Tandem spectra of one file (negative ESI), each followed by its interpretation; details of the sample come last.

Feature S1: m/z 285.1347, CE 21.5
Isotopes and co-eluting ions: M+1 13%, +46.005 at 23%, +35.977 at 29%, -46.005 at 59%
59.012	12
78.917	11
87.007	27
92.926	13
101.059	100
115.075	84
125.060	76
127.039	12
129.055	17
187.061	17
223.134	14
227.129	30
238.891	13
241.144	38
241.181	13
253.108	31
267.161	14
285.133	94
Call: Ion formula probably C14H21O6-. RT = 60 s

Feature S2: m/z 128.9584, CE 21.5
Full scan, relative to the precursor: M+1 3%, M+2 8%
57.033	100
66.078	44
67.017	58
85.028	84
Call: Reads as inorganic or metal-containing ion. This scan alone may not settle the call. RT = 61 s

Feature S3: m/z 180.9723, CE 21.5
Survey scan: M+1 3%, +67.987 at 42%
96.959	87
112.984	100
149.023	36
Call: Reads as inorganic or metal-containing ion. This scan alone may not settle the call. RT = 61 s

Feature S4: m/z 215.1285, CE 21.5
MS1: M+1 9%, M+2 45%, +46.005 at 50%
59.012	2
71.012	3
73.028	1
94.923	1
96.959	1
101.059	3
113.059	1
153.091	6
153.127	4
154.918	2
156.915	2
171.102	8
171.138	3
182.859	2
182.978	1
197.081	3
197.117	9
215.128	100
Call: Ion formula probably C11H19O4-. RT = 61 s

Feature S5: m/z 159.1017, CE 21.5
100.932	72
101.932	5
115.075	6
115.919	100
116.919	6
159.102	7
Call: Reads as inorganic or metal-containing ion. The spectrum may be mixed. RT = 61 s

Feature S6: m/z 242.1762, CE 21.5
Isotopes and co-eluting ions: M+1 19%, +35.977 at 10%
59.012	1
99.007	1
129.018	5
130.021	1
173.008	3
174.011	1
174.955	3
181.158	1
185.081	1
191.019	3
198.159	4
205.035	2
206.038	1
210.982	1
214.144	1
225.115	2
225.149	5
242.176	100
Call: Ion formula probably C13H24NO3-. This scan alone may not settle the call. RT = 61 s

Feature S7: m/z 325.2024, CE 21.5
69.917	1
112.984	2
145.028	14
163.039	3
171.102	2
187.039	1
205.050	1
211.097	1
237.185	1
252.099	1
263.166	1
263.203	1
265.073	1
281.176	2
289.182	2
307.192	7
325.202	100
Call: Likely formula C18H30O5 ([M-H]-, ion C18H29O5-). The spectrum may be mixed. RT = 62 s

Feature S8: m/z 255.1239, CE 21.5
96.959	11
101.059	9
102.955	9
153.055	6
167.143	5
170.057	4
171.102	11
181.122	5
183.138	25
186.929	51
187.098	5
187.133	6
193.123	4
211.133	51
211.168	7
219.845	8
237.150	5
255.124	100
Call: The ion is C13H19O5-. This scan alone may not settle the call. The spectrum may be mixed. RT = 62 s

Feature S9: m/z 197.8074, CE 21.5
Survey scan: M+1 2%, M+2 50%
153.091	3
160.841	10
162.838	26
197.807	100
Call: Reads as inorganic or metal-containing ion. This scan alone may not settle the call. RT = 62 s

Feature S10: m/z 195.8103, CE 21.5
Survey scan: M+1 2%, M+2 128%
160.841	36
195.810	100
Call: Reads as inorganic or metal-containing ion. This scan alone may not settle the call. RT = 62 s

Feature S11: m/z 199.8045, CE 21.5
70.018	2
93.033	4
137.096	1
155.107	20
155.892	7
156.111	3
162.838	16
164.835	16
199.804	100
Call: Reads as inorganic or metal-containing ion. The spectrum may be mixed. RT = 63 s

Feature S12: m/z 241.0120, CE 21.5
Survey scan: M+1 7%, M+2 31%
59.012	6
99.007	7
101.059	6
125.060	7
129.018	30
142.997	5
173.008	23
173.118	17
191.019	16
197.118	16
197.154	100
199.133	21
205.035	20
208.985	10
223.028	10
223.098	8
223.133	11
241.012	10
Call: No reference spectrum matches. No confident formula. Losses from the precursor: CH4O to 208.985, HCl to 205.035. RT = 63 s

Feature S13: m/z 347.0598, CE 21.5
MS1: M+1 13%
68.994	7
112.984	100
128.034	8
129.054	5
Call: Ion formula probably C11H14F3O9-. This ion alone may not settle the call. RT = 63 s

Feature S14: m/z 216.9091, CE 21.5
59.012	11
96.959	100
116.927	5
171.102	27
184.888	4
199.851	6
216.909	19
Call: Reads as inorganic or metal-containing ion. This scan alone may not settle the call. The spectrum may be mixed. RT = 63 s

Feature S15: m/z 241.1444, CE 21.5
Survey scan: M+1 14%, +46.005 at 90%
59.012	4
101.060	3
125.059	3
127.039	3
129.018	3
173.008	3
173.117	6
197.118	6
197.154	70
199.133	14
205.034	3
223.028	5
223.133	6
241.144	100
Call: Ion formula probably C13H21O4-. RT = 64 s.
Fragment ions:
m/z 241.144 C13H21O4- precursor
m/z 223.133 C13H19O3- (loss of H2O)
m/z 199.133 C11H19O3- (loss of C2H2O)
m/z 197.154 C12H21O2- (loss of CO2)
m/z 197.118 C11H17O3- (loss of C2H4O)
m/z 173.117 C9H17O3- (loss of C4H4O)

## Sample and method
Species: Solanum lycopersicum
Mass spectrometer: Thermo Q Exactive Plus Orbitrap
Study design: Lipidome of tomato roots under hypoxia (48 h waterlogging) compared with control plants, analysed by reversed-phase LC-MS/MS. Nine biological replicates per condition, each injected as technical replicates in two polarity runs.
Treatment: control (no waterlogging)
Material: roots
Extract: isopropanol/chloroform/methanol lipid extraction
Strain: Moneymaker
Method: C30 reversed phase, negative mode
Title: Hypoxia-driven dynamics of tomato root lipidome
